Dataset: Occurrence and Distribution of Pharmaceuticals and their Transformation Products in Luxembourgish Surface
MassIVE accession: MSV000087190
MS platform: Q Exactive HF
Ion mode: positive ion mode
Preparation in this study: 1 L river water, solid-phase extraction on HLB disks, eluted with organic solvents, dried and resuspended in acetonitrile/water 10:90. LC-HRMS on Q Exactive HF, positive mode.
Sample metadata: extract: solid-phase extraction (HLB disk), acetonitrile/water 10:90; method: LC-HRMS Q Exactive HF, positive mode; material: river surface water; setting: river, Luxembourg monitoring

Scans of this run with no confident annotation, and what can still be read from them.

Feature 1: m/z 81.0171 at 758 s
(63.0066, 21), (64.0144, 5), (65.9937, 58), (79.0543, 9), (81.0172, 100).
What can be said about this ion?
Mass differences fit H2O to 63.0066. No confident formula. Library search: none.

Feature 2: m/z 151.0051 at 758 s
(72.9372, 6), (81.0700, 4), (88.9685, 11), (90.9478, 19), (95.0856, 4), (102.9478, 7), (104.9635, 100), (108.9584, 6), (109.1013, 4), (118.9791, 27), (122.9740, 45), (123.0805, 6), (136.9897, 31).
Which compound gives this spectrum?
Reads as inorganic or metal-containing ion.

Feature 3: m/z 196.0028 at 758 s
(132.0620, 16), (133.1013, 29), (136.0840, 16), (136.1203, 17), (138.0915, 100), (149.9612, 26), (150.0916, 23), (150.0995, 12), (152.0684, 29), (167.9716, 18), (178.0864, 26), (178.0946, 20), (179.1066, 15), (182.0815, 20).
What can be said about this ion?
Likely iron adduct ion: FeC4H12O5+. This scan alone may not settle the call.

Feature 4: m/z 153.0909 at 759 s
(79.0542, 9) "C6H7+ (loss of C3H6O2)", (93.0700, 32) "C7H9+ (loss of C2H4O2)", (104.9482, 37), (106.9639, 57), (107.0856, 42) "C8H11+ (loss of CH2O2)", (111.0442, 9) "C6H7O2+ (loss of C3H6)", (111.0805, 32) "C7H11O+ (loss of C2H2O)", (120.9795, 19), (122.9587, 13), (125.0389, 11), (125.0598, 16) "C7H9O2+ (loss of C2H4)", (125.0962, 19) "C8H13O+ (loss of CO)", (135.0805, 28) "C9H11O+ (loss of H2O)", (153.0911, 100) "C9H13O2+ precursor".
What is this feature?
The ion is C9H13O2+.

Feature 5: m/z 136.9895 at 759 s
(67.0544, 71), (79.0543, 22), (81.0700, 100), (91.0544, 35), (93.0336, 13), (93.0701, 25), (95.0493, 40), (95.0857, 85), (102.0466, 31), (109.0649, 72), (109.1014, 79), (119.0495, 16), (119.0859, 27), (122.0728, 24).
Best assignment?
No confident formula. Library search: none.

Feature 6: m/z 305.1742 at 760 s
(157.1014, 67) "C12H13+", (171.1174, 42) "C13H15+", (185.1329, 37) "C14H17+", (199.1117, 68) "C14H15O+", (213.1274, 100) "C15H17O+ (loss of C3H8O3)", (217.1226, 58) "C14H17O2+ (loss of C4H8O2)", (227.1069, 59) "C15H15O2+ (loss of C3H10O2)", (241.1225, 98) "C16H17O2+ (loss of C2H8O2)", (245.1169, 78) "C15H17O3+ (loss of C3H8O)", (259.0966, 38), (259.1320, 83) "C16H19O3+ (loss of C2H6O)", (269.1177, 39), (287.1258, 86), (288.1703, 56).
Best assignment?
Ion formula probably C18H25O4+.

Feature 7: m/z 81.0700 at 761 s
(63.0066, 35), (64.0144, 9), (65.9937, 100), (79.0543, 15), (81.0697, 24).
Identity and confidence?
The ion is C6H9+. May be an in-source fragment.

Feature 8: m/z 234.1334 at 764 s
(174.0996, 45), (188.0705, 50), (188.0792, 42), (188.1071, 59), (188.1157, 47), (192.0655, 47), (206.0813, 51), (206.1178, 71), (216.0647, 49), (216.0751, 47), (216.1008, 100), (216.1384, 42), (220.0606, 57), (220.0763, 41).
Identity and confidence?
No confident formula. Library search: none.

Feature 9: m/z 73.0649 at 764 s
(55.0545, 100) "C4H7+ (loss of H2O)", (73.0649, 58) "C4H9O+ precursor".
Annotation?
Ion C4H9O+, likely [M+H]+ of C4H8O; structure open. Likely class: Organooxygen compounds.
Chance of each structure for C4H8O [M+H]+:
  Butanone, CCC(C)=O: 47%
  2-methylpropanal, CC(C)C=O: 11%
  not listed: 42%

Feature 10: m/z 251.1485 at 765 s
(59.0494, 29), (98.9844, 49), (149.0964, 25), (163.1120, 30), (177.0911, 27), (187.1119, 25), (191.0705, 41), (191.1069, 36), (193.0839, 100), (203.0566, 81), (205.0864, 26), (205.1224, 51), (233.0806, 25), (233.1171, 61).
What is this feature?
Low-mass fragments fit 59.0494 C3H7O+. No confident formula. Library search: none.

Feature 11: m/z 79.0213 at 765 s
(61.0108, 23) "C2H5S+ (loss of H2O)", (62.0187, 5), (63.9979, 65), (79.0213, 100) "C2H7OS+ precursor".
What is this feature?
Dimethyl sulfoxide, C[S+](C)[O-]; C2H6OS, [M+H]+. No standard was run.
Chance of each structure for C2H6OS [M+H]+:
  Dimethyl sulfoxide, C[S+](C)[O-]: 90%
  not listed: 10%

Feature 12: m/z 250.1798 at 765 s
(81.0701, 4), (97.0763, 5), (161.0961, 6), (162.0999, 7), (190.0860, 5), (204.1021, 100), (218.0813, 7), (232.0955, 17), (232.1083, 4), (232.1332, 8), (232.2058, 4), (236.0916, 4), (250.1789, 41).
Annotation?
Ion formula probably C15H24NO2+.

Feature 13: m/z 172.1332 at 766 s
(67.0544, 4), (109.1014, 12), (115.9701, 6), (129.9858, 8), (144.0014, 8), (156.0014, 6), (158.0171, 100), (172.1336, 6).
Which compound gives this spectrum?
The ion is C9H18NO2+.

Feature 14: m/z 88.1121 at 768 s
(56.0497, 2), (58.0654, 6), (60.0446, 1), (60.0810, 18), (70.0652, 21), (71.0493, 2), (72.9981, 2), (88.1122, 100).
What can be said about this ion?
Ion C5H14N+, likely [M+H]+ of C5H13N; structure open.

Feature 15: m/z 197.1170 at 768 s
(61.0399, 17), (81.0700, 13) "C6H9+", (107.0857, 24) "C8H11+ (loss of C3H6O3)", (133.1014, 20) "C10H13+ (loss of CH2O2 + H2O)", (135.1170, 46) "C10H15+ (loss of CH2O3)", (137.0599, 10) "C8H9O2+ (loss of C3H8O)", (137.0963, 17) "C9H13O+ (loss of C2H4O2)", (137.1327, 81), (151.0756, 14) "C9H11O2+ (loss of C2H6O)", (151.1120, 13) "C10H15O+ (loss of CH2O2)", (161.0964, 22) "C11H13O+ (loss of 2 H2O)", (179.1069, 100) "C11H15O2+ (loss of H2O)", (180.0633, 56), (197.1174, 100) "C11H17O3+ precursor".
Identity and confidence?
[M+H]+ of C11H16O3, probably Loliolide, CC1(C)CC(O)CC2(C)OC(=O)C=C12. Likely class: Benzofurans.
Chance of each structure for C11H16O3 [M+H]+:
  Loliolide, CC1(C)CC(O)CC2(C)OC(=O)C=C12: 79%
  not listed: 21%

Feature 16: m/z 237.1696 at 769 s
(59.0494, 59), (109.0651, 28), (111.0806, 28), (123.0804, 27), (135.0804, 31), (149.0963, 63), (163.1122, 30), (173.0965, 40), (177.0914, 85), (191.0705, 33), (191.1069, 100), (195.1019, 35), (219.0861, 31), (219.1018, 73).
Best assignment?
Low-mass fragments fit 59.0494 C3H7O+. No confident formula. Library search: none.

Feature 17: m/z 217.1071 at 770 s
(55.0545, 4) "C4H7+", (83.0492, 7) "C5H7O+", (83.0857, 6) "C6H11+", (85.0649, 5) "C5H9O+", (101.0599, 5) "C5H9O2+", (111.0442, 23) "C6H7O2+", (125.0962, 6) "C8H13O+ (loss of C2H4O4)", (129.0548, 8) "C6H9O3+ (loss of C4H8O2)", (155.0705, 100) "C8H11O3+ (loss of C2H6O2)", (173.0811, 24) "C8H13O4+ (loss of C2H4O)", (199.0966, 5) "C10H15O4+ (loss of H2O)", (217.1064, 83) "C10H17O5+ precursor".
What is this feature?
[M+H]+ of C10H16O5; a weak lead is Lactone G (AA-DEG), O=C1CCCCC(=O)OCCOCCO1 or something close to it.
Chance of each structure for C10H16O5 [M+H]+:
  Lactone G (AA-DEG), O=C1CCCCC(=O)OCCOCCO1: 46%
  not listed: 54%

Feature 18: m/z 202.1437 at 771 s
(83.0858, 5) "C6H11+", (97.1013, 21) "C7H13+", (107.0857, 20) "C8H11+ (loss of C2H9NO3)", (124.1122, 5) "C8H14N+ (loss of C2H6O3)", (125.0963, 45) "C8H13O+ (loss of C2H7NO2)", (135.0806, 19) "C9H11O+ (loss of CH9NO2)", (142.1228, 16) "C8H16NO+ (loss of C2H4O2)", (152.1074, 6) "C9H14NO+ (loss of CH6O2)", (153.0912, 22) "C9H13O2+ (loss of CH7NO)", (156.0390, 79), (170.1177, 100) "C9H16NO2+ (loss of CH4O)", (174.0916, 5).
What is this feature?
Ion formula probably C10H20NO3+.

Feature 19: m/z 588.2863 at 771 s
(81.0336, 7) "C5H5O+", (95.0493, 7) "C6H7O+", (99.0442, 16) "C5H7O2+", (111.0442, 5) "C6H7O2+", (113.0598, 5) "C6H9O2+", (125.0598, 5) "C7H9O2+", (127.0755, 6) "C7H11O2+", (141.0548, 11) "C7H9O3+", (155.0704, 100) "C8H11O3+", (173.0811, 17) "C8H13O4+".
Annotation?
Ion formula probably C24H46NO15+.

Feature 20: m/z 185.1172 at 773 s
(67.0544, 55) "C5H7+", (79.0544, 21) "C6H7+", (97.1015, 23) "C7H13+ (loss of C3H4O3)", (107.0857, 78) "C8H11+ (loss of C2H6O3)", (109.1014, 46) "C8H13+ (loss of C2H4O3)", (125.0963, 59) "C8H13O+ (loss of C2H4O2)", (125.1156, 31), (135.0806, 43) "C9H11O+ (loss of CH6O2)", (143.0857, 28), (153.0913, 100) "C9H13O2+ (loss of CH4O)", (157.1014, 49), (171.1018, 88) "C9H15O3+ (loss of CH2)", (171.1210, 27), (185.1169, 24) "C10H17O3+ precursor".
Identity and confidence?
Ion C10H17O3+, likely [M+H]+ of C10H16O3; structure open.

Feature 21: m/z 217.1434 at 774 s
(55.0545, 5) "C4H7+", (83.0493, 7) "C5H7O+", (83.0856, 7) "C6H11+", (85.0649, 5) "C5H9O+", (97.1013, 10) "C7H13+", (101.0599, 4) "C5H9O2+", (111.0442, 22) "C6H7O2+", (125.0963, 18) "C8H13O+ (loss of C3H8O3)", (127.0755, 5) "C7H11O2+ (loss of C4H10O2)", (129.0548, 8) "C6H9O3+ (loss of C5H12O)", (155.0704, 100) "C8H11O3+ (loss of C3H10O)", (173.0811, 25) "C8H13O4+ (loss of C3H8)", (199.0967, 5), (203.1279, 6) "C10H19O4+ (loss of CH2)".
Identity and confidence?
Ion C11H21O4+, likely [M+H]+ of C11H20O4; structure open.

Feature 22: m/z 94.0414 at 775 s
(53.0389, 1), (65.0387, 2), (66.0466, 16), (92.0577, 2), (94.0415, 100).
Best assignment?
Mass differences fit CO to 66.0466. Low-mass fragments fit 65.0387 C5H5+. No confident formula. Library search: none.

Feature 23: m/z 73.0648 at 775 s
(55.0545, 100) "C4H7+ (loss of H2O)", (73.0649, 57) "C4H9O+ precursor".
What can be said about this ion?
Ion C4H9O+, likely [M+H]+ of C4H8O; structure open. Likely class: Organooxygen compounds.
Chance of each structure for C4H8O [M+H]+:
  Butanone, CCC(C)=O: 47%
  2-methylpropanal, CC(C)C=O: 11%
  not listed: 42%

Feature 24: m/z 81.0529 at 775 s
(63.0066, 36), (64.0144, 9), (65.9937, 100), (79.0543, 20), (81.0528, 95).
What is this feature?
Ion formula probably C5H6N+. The selected precursor is its M+1 isotope peak.

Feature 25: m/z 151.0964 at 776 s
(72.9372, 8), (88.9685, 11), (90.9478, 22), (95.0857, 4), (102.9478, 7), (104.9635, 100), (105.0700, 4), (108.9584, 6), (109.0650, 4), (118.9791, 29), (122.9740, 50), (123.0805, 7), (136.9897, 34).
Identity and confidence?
Ion C6H15O4+, likely [M+H]+ of C6H14O4; structure open. Some main peaks are unassigned, so the spectrum may be mixed.

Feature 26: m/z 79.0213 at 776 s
(61.0108, 22) "C2H5S+ (loss of H2O)", (62.0187, 5), (62.9901, 2) "CH3OS+ (loss of CH4)", (63.9979, 62), (79.0212, 100) "C2H7OS+ precursor".
Which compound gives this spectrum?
Dimethyl sulfoxide, C[S+](C)[O-]; C2H6OS, [M+H]+. No standard was run.
Chance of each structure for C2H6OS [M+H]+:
  Dimethyl sulfoxide, C[S+](C)[O-]: 90%
  not listed: 10%

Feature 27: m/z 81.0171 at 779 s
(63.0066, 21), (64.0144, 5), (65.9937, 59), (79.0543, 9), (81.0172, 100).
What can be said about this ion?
Mass differences fit H2O to 63.0066. No confident formula. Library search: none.

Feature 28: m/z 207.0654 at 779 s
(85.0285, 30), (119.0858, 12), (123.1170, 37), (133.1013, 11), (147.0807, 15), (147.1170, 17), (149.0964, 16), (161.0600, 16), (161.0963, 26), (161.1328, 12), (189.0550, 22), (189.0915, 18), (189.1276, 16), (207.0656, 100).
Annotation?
The ion is C11H11O4+.

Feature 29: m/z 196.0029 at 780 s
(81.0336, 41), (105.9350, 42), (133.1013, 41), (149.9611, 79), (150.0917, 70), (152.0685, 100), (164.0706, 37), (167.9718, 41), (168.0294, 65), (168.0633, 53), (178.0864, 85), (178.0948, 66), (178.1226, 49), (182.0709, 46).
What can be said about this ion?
Likely iron adduct ion: FeC4H12O5+. This scan alone may not settle the call.
